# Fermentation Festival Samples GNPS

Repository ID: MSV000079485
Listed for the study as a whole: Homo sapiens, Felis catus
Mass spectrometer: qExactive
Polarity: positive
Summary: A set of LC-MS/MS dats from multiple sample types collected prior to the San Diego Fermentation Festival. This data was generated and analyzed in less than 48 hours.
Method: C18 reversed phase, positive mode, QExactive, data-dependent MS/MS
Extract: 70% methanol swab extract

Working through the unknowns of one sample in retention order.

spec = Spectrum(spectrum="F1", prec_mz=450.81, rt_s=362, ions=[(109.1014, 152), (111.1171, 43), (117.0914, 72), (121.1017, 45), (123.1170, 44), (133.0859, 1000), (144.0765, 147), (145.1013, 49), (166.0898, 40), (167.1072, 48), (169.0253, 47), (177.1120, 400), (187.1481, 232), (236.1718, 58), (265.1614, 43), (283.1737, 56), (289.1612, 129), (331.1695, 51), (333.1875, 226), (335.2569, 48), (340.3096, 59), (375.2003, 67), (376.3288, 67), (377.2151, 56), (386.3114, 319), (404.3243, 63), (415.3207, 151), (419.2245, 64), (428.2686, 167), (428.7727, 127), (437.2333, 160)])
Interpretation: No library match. No formula scored well. Low-mass fragments fit 144.0765 C5H10N3O2+, 133.0859 C6H13O3+, 117.0914 C6H13O2+, 109.1014 C8H13+.

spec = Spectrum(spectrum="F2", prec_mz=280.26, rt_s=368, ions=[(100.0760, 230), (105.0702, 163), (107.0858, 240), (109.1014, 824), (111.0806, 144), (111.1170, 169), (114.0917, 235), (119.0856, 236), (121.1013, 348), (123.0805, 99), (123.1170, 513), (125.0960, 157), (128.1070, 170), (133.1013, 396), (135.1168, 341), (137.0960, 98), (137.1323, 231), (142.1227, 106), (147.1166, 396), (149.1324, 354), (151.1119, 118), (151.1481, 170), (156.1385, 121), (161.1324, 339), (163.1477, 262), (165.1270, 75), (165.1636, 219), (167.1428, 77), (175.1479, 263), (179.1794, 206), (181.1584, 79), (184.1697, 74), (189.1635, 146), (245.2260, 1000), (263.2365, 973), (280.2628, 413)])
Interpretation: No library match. No formula scored well.

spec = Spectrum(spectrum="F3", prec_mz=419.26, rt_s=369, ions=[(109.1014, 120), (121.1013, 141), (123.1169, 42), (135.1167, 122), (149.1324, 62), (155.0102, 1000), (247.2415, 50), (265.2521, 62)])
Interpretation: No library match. No formula scored well. Low-mass fragments fit 149.1324 C11H17+, 135.1167 C10H15+, 121.1013 C9H13+, 109.1014 C8H13+.

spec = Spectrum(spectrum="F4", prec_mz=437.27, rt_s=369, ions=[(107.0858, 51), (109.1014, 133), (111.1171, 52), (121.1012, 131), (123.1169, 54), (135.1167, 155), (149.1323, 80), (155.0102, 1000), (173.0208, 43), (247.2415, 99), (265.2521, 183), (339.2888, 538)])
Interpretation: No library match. No formula scored well. Low-mass fragments fit 149.1323 C11H17+, 135.1167 C10H15+, 123.1169 C9H15+, 121.1012 C9H13+, 111.1171 C8H15+, 109.1014 C8H13+, 107.0858 C8H11+.

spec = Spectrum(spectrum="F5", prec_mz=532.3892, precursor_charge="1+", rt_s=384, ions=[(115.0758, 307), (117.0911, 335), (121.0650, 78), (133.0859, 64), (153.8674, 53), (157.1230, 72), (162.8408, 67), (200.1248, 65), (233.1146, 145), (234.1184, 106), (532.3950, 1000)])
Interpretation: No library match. No formula scored well. Low-mass fragments fit 157.1230 C9H17O2+, 133.0859 C6H13O3+, 121.0650 C8H9O+, 117.0911 C6H13O2+, 115.0758 C6H11O2+.

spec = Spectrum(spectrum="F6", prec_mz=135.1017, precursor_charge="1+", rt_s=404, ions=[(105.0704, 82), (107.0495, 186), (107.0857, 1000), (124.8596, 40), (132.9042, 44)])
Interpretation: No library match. No formula scored well.

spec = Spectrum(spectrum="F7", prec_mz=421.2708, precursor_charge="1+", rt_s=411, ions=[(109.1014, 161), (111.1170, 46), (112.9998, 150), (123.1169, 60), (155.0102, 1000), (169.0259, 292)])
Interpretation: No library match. No formula scored well. Low-mass fragments fit 123.1169 C9H15+, 109.1014 C8H13+.

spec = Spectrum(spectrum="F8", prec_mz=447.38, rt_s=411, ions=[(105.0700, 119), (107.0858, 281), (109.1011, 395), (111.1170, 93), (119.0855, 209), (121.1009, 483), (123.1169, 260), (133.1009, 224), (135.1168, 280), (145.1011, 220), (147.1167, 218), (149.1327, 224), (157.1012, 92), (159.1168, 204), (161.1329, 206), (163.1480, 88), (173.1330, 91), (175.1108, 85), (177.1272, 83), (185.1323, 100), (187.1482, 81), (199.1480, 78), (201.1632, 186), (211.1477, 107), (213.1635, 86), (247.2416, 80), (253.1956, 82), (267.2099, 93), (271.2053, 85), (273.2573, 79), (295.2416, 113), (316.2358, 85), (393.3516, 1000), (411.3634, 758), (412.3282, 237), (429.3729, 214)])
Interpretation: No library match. No formula scored well. Low-mass fragments fit 173.1330 C13H17+, 163.1480 C12H19+, 161.1329 C12H17+, 159.1168 C12H15+, 157.1012 C12H13+, 149.1327 C11H17+, 147.1167 C11H15+, 145.1011 C11H13+, 135.1168 C10H15+, 133.1009 C10H13+, 123.1169 C9H15+, 121.1009 C9H13+, 119.0855 C9H11+, 111.1170 C8H15+, 109.1011 C8H13+, 107.0858 C8H11+, 105.0700 C8H9+.

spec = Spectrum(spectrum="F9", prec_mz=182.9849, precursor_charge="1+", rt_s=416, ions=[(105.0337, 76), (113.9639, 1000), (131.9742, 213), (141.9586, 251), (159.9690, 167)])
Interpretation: Reads as inorganic or metal-containing ion.

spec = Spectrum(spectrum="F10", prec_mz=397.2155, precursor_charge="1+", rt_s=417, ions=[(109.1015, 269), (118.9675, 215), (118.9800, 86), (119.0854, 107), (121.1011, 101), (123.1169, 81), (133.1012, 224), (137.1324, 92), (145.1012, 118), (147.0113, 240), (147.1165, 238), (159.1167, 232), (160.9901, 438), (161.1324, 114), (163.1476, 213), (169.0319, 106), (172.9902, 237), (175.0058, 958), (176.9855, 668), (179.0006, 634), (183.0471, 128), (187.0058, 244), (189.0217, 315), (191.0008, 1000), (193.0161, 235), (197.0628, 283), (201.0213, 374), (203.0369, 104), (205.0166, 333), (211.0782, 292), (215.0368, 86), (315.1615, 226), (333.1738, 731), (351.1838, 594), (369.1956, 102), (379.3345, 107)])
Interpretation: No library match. No formula scored well. Low-mass fragments fit 163.1476 C12H19+, 161.1324 C12H17+, 159.1167 C12H15+, 147.1165 C11H15+, 145.1012 C11H13+, 137.1324 C10H17+, 133.1012 C10H13+, 123.1169 C9H15+, 121.1011 C9H13+, 119.0854 C9H11+, 109.1015 C8H13+.

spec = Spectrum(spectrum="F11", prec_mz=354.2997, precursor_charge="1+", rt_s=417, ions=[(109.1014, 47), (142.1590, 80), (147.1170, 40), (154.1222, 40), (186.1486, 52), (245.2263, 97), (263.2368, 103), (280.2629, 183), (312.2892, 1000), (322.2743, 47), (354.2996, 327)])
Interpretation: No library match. No formula scored well. Low-mass fragments fit 142.1590 C9H20N+.

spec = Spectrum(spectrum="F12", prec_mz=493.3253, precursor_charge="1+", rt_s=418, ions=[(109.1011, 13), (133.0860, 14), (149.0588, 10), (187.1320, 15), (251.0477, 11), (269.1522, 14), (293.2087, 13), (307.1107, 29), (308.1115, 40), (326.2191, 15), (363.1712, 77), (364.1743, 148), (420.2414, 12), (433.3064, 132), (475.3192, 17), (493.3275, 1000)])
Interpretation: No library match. No formula scored well. Low-mass fragments fit 133.0860 C6H13O3+, 109.1011 C8H13+.

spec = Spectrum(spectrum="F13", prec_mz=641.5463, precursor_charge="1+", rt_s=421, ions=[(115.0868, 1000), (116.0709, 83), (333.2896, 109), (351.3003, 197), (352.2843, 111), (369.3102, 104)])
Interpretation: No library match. No formula scored well. Low-mass fragments fit 116.0709 C5H10NO2+, 115.0868 C5H11N2O+.

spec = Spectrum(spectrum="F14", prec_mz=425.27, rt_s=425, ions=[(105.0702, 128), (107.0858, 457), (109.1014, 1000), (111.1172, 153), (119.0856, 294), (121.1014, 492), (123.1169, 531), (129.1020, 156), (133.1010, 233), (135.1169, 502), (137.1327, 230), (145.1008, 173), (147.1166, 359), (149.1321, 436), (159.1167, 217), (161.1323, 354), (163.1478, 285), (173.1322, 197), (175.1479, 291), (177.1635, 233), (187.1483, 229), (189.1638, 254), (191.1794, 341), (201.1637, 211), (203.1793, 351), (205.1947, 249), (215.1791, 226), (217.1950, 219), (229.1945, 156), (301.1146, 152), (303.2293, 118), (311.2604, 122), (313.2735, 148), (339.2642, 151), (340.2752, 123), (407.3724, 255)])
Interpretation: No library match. No formula scored well. Low-mass fragments fit 173.1322 C13H17+, 163.1478 C12H19+, 161.1323 C12H17+, 159.1167 C12H15+, 149.1321 C11H17+, 147.1166 C11H15+, 145.1008 C11H13+, 137.1327 C10H17+, 135.1169 C10H15+, 133.1010 C10H13+, 123.1169 C9H15+, 121.1014 C9H13+, 119.0856 C9H11+, 111.1172 C8H15+, 109.1014 C8H13+, 107.0858 C8H11+, 105.0702 C8H9+.

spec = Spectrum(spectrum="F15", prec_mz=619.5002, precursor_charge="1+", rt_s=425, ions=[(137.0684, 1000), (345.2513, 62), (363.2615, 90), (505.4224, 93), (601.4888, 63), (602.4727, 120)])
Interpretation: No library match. No formula scored well.

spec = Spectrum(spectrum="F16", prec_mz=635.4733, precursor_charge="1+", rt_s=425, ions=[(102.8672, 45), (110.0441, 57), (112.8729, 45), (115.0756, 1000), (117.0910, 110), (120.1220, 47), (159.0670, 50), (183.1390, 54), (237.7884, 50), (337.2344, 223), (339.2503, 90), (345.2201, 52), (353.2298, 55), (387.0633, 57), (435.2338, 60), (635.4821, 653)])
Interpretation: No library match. No formula scored well. Low-mass fragments fit 117.0910 C6H13O2+, 115.0756 C6H11O2+.
